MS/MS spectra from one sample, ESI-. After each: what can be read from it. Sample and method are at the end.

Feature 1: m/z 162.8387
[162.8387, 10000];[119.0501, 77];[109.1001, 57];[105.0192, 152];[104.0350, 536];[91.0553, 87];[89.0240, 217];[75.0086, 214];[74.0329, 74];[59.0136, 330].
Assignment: Unknown. tR 48 s. Collision energy 30.

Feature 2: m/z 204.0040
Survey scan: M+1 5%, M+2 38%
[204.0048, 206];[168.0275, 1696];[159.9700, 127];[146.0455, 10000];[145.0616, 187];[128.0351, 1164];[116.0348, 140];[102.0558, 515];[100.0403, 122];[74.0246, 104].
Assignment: Precursor loses HCl to 168.0275. tR 48 s. Collision energy 30.

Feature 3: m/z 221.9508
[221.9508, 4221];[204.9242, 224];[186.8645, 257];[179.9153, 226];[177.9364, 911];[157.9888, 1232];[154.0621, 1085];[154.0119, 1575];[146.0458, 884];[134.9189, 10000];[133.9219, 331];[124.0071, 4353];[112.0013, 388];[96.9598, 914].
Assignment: No confident match or formula. The spectrum may be mixed. tR 48 s. Collision energy 30.

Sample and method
Organism: Mus musculus
Mass spectrometer: Thermo Orbitrap Exploris 120
This injection: material: ileal contents; extract: 80% methanol-water; treatment: sodium fluoride (gavage); strain: C57BL/6J; dose: 12 mg/kg; time: 8 weeks
Study: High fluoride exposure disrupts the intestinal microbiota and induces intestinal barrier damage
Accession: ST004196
